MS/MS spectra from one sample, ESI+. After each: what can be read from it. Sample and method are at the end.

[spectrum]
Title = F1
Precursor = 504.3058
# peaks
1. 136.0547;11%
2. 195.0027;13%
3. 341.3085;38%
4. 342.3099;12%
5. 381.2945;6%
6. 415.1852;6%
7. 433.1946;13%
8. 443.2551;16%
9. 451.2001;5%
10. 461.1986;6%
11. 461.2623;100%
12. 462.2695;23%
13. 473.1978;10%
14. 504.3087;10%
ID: Ion formula C23H48NNaO7P+; adduct and structure open. A better scan would help confirm this. Observed at 7.0 min.

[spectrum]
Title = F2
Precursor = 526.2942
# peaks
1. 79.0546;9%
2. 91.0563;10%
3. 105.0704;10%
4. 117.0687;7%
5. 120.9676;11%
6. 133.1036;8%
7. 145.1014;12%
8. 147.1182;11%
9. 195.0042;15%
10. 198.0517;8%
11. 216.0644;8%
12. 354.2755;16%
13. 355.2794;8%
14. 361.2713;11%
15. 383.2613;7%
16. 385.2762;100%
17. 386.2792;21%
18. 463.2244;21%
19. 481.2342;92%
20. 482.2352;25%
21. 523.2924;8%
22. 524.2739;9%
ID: Losses from the precursor: C2H8NO4P to 385.2762. Ion formula probably C27H45NO7P+. Class: Glycerophospholipids. A better scan would help confirm this. Observed at 6.2 min.

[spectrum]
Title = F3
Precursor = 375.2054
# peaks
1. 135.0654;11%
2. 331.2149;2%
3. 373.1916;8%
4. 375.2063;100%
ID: Losses from the precursor: CO2 to 331.2149. Ion formula probably C24H27N2O2+. A better scan would help confirm this. Observed at 4.7 min.

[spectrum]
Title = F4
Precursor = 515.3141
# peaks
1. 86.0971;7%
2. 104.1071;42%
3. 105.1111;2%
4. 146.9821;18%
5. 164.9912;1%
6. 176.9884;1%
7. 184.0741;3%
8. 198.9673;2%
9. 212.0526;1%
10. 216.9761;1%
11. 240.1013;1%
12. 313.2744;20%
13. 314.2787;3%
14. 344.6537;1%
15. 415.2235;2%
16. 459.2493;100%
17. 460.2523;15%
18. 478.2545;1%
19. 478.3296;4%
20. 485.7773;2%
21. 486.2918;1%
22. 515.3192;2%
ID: Small ions: 104.1071 C5H14NO+, 86.0971 C5H12N+. Possible markers: 104.1071 (choline). Formula: undetermined. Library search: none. Observed at 6.4 min.

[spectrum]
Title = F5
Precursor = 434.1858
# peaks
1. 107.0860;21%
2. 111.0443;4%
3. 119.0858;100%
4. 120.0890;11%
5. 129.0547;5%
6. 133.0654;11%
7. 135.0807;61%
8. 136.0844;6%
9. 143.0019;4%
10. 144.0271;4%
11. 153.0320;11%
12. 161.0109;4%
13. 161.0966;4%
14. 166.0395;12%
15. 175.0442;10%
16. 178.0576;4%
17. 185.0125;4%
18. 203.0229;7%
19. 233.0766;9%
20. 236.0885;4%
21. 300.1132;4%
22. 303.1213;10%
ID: Small ions: 119.0858 C9H11+, 107.0860 C8H11+. Formula: undetermined. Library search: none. Observed at 5.7 min.

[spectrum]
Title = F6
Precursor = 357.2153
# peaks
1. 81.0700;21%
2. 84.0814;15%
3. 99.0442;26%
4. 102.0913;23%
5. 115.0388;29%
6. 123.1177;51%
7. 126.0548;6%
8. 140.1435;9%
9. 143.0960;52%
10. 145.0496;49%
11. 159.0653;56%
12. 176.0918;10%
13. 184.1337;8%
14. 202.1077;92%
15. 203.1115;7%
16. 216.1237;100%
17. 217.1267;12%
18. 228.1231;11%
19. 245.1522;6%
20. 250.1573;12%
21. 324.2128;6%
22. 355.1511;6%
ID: Likely magnesium adduct ion: MgC17H34N2O2Cl+. Observed at 3.5 min.

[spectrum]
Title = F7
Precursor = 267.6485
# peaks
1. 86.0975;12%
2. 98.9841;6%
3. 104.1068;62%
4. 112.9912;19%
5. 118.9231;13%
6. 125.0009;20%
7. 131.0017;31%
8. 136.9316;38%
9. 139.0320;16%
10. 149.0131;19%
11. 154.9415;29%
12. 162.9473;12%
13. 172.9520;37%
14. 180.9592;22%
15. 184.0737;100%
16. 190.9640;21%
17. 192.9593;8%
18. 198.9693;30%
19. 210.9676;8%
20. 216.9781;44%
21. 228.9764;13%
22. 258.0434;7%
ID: Reads as inorganic or metal-containing ion. A better scan would help confirm this. Observed at 6.4 min.

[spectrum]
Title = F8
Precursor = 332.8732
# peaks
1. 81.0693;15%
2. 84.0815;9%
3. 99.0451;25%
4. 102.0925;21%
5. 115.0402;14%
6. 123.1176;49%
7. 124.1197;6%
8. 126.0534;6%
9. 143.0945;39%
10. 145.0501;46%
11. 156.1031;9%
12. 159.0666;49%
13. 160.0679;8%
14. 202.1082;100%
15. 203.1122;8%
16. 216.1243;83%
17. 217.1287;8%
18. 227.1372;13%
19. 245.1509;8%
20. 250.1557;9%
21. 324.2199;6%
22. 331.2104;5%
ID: Small ions: 123.1176 C9H15+, 99.0451 C5H7O2+, 81.0693 C6H9+. Formula: undetermined. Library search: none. Observed at 3.4 min.

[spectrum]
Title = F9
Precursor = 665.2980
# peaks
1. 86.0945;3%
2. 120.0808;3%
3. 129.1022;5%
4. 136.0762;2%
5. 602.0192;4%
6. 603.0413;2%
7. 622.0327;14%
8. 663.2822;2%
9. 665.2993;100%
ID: Small ions: 136.0762 C8H10NO+, 120.0808 C8H10N+. Possible markers: 136.0762 (tyrosine immonium), 120.0808 (phenylalanine immonium). Formula: undetermined. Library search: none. Observed at 4.0 min.

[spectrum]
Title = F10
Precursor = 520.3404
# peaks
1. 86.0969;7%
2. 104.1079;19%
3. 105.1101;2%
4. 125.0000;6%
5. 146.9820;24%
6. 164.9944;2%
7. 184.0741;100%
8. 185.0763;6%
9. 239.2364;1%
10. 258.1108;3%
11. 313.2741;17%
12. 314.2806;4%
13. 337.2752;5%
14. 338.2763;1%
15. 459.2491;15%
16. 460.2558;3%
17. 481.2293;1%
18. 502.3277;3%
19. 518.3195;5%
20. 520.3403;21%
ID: Tentatively the lipid LPC 18:2 (C26H50NO7P, [M+H]+). Observed at 6.3 min.

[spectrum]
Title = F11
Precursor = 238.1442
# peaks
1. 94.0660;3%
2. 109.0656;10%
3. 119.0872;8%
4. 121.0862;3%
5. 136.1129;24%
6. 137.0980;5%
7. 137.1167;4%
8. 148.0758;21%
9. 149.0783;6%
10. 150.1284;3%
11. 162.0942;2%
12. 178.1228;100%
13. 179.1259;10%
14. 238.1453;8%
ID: Losses from the precursor: C2H4O2 to 178.1228. Likely formula C13H19NO3 ([M+H]+, ion C13H20NO3+). Observed at 4.9 min.

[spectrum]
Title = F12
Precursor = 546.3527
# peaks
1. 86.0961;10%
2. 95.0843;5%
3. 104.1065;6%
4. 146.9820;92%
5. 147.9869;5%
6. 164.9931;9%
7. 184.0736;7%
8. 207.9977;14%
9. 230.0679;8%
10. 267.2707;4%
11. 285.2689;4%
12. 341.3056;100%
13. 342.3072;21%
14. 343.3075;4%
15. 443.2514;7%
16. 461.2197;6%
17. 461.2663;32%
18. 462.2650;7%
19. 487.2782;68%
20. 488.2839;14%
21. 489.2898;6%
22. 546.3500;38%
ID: Losses from the precursor: C3H9N to 487.2782. Probably LPC 18:0, C26H54NO7P, as [M+Na]+. Observed at 6.9 min.

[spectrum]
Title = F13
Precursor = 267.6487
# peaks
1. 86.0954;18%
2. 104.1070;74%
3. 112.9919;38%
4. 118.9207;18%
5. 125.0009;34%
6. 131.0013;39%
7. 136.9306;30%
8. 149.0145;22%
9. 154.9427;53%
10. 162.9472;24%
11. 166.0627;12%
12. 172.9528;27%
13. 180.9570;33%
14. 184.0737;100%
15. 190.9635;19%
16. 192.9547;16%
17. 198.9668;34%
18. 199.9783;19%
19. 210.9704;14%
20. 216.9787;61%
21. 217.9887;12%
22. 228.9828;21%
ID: Reads as inorganic or metal-containing ion. A better scan would help confirm this. Observed at 6.5 min.

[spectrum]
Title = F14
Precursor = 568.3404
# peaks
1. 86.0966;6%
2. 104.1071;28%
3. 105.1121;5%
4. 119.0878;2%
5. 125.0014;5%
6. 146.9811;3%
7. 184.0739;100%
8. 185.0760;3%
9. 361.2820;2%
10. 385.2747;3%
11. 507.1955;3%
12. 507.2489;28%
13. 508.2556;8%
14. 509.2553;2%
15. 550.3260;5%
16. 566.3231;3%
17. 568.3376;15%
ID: Probably LPC 22:6, C30H50NO7P, as [M+H]+. Observed at 6.3 min.

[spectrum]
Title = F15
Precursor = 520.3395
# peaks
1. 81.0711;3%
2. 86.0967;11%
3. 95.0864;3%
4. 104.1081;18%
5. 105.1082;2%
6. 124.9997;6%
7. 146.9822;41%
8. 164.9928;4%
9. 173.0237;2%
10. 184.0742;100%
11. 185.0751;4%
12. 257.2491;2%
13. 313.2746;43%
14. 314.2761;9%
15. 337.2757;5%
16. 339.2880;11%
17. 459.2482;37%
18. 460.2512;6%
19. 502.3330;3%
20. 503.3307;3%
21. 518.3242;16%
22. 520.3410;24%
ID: Tentatively the lipid LPC 18:2 (C26H50NO7P, [M+H]+). Observed at 6.3 min.

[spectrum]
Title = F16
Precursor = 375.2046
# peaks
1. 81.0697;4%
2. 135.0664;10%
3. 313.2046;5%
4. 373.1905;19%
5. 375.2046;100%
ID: Ion formula C22H28N2NaO2+; adduct and structure open. This ion alone may not settle the call. Observed at 4.7 min.

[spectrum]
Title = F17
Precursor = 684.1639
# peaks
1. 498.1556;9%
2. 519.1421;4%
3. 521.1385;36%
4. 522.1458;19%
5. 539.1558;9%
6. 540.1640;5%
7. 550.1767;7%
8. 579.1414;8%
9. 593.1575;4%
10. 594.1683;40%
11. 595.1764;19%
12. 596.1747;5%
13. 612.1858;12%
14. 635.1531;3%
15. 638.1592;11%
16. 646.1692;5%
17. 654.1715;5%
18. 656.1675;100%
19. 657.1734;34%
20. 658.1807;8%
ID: Losses from the precursor: CO to 656.1675, CH2O2 to 638.1592. Formula: undetermined. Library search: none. Observed at 5.6 min.

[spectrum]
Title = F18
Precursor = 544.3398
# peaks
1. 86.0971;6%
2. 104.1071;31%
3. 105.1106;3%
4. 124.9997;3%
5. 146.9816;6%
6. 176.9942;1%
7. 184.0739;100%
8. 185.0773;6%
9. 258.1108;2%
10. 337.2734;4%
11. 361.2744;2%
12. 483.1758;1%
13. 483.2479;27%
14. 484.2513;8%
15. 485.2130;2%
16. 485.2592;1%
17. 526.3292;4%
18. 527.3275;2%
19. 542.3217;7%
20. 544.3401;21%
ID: Probably LPC 20:4, C28H50NO7P, as [M+H]+. Observed at 6.2 min.

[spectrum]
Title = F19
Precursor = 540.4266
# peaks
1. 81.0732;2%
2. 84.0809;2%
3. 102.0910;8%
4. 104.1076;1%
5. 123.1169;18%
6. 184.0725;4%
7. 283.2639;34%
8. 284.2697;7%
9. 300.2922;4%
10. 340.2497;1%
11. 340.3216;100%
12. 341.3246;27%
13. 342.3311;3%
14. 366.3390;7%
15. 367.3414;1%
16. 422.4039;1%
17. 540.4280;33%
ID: Likely formula C31H57NO6 ([M+H]+, ion C31H58NO6+). Class: Fatty Acyls. Observed at 7.3 min.
Candidates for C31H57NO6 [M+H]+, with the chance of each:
CCCCCCCCCCCCCCCC(=O)OCCN1C(C)(C)CC(OC(=O)CCC(=O)O)CC1(C)C (in silico) (0.23)
other (0.77)

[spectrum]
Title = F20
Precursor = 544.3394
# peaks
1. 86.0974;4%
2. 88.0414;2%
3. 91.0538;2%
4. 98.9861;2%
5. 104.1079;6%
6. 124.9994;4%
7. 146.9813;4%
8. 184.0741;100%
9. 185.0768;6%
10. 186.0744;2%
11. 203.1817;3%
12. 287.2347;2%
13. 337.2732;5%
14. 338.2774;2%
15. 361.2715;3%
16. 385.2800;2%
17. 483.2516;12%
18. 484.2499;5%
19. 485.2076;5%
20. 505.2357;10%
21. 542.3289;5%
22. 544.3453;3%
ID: Probably LPC 20:4 or its isomer PC O-20:4, C28H50NO7P, as [M+H]+. Observed at 6.2 min.

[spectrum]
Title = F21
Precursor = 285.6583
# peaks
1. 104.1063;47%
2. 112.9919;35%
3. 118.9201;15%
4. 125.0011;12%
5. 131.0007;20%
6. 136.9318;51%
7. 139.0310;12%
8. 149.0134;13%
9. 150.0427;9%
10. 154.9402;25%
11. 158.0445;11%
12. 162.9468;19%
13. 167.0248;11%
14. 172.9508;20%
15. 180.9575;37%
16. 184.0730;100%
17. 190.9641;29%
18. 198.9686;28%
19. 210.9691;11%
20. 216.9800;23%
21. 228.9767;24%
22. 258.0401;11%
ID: Reads as inorganic or metal-containing ion. A better scan would help confirm this. Observed at 6.4 min.

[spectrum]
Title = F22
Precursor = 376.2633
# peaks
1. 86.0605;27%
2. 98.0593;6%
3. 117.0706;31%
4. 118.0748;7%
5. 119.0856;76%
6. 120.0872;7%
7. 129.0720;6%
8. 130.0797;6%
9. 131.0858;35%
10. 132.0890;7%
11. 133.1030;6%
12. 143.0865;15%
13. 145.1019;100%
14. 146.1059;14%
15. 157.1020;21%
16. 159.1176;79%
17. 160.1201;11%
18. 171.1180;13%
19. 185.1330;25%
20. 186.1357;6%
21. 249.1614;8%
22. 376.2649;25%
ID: Likely formula C26H33NO ([M+H]+, ion C26H34NO+). Observed at 7.4 min.

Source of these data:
Sample origin: Mus musculus
MS platform: impact
Preparation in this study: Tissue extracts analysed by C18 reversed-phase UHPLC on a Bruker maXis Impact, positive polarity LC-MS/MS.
Material: vagina
Method: C18 RP-UHPLC positive maXis Impact
